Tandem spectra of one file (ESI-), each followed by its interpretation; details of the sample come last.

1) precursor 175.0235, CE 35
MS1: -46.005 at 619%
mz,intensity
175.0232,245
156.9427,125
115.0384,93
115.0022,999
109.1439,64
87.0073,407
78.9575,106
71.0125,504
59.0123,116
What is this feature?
Tentative composition C6H7O6-. This ion alone may not settle the call. Retention time: 7.9 min.

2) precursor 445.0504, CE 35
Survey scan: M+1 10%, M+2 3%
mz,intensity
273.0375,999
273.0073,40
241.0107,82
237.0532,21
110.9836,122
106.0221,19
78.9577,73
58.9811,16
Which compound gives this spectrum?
Composition C11H19N4O11P2-; not identified further. A better scan would help confirm this. Retention time: 8.4 min.

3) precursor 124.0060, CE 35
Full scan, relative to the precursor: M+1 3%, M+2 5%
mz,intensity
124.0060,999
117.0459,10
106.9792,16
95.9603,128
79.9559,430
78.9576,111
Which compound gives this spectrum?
Reads as inorganic or metal-containing ion. (p = 0.80). Retention time: 8.2 min.

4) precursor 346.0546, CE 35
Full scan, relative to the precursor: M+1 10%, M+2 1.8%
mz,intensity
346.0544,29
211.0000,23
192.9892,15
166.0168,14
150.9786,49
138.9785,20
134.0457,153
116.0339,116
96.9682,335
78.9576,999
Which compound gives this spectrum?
Tentative composition C9H17NO11P-. This ion alone may not settle the call. Retention time: 7.8 min.

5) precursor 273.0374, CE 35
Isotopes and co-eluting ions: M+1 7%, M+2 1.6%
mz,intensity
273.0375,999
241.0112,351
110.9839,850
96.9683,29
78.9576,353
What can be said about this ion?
Likely formula C7H15O9P ([M-H]-, ion C7H14O9P-). Retention time: 8.2 min.

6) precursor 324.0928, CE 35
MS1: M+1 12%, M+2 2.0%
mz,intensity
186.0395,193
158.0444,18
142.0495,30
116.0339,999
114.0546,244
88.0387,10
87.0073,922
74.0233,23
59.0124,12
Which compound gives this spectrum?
Tentatively N-Glycolylneuraminic acid, O=C(CO)NC1C(O)CC(O)(C(=O)O)OC1C(O)C(O)CO (C11H19NO10, [M-H]-). Retention time: 7.7 min.

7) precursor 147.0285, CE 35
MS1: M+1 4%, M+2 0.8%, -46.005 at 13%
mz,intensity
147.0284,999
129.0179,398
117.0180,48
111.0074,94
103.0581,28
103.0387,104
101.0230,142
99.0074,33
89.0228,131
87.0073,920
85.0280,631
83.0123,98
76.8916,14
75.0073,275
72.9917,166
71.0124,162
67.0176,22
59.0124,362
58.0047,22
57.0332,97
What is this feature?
Composition C5H7O5-; not identified further. Retention time: 8.3 min.

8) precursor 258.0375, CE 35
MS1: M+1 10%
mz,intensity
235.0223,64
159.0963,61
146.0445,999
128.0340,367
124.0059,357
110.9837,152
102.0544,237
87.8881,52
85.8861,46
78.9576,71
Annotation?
Composition C6H13NO8P-; not identified further. A better scan would help confirm this. Retention time: 8.1 min.

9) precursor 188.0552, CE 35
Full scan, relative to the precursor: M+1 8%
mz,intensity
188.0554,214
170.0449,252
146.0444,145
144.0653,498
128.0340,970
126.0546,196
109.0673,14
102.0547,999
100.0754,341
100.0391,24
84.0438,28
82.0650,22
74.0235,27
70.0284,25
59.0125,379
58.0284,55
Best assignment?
Tentative composition C7H10NO5-. This ion alone may not settle the call. Retention time: 8.0 min.

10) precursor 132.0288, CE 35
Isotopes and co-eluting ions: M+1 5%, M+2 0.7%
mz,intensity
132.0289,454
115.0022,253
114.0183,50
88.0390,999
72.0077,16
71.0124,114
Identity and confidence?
Losses from the precursor: NH3 to 115.0022, CO2 to 88.0390. Retention time: 8.1 min.

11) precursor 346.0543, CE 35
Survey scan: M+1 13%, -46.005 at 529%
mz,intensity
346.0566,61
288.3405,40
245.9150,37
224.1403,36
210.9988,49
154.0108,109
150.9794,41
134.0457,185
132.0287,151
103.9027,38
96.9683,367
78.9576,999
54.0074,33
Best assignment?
Tentative composition C10H13N5O7P-. A better scan would help confirm this. Retention time: 8.2 min.

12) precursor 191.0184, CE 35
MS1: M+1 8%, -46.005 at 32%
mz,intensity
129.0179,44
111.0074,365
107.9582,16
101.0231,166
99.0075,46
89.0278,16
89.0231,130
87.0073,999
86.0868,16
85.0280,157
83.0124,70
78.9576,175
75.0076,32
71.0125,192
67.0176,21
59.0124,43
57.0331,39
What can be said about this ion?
Composition C6H7O7-; not identified further. Retention time: 7.9 min.

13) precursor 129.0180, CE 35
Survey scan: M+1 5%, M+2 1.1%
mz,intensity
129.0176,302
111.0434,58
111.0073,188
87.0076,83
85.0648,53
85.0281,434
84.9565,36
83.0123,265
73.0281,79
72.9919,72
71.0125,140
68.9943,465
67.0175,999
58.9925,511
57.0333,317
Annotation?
Losses from the precursor: H2O to 111.0073, CO2 to 85.0281, CH2O2 to 83.0123. Retention time: 8.4 min.

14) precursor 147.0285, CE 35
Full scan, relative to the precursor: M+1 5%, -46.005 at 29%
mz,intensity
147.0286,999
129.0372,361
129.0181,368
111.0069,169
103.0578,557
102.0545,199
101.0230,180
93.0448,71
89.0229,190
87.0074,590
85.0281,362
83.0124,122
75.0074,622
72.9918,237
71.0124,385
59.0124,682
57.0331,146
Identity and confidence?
Composition C5H7O5-; not identified further. Retention time: 7.8 min.

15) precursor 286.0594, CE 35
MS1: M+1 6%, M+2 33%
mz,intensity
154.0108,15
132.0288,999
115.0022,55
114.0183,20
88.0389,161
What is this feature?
Tentative composition C8H16NO8S-. A better scan would help confirm this. Retention time: 8.1 min.

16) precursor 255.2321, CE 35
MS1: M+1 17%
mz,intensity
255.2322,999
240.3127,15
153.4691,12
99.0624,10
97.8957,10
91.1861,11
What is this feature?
Tentative composition C16H31O2-. A better scan would help confirm this. Retention time: 8.2 min.

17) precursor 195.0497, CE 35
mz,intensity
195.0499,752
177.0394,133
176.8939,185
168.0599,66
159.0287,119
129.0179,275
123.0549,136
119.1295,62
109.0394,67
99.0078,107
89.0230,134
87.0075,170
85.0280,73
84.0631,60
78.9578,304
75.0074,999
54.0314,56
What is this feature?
Composition C6H11O7-; not identified further. A better scan would help confirm this. The spectrum may be mixed. Retention time: 8.3 min.

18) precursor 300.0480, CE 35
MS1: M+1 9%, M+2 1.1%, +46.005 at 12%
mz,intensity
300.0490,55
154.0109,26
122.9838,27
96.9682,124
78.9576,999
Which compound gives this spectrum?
Likely formula C8H16NO9P ([M-H]-, ion C8H15NO9P-). Retention time: 8.3 min.

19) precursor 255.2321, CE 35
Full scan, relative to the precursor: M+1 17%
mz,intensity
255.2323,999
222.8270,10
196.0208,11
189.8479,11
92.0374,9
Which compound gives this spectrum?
Tentative composition C16H31O2-. Retention time: 7.8 min.

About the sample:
Species: Mus musculus
Instrument: Thermo Q Exactive Orbitrap
Material: placenta
Method: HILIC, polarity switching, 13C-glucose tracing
Genotype: wild type
This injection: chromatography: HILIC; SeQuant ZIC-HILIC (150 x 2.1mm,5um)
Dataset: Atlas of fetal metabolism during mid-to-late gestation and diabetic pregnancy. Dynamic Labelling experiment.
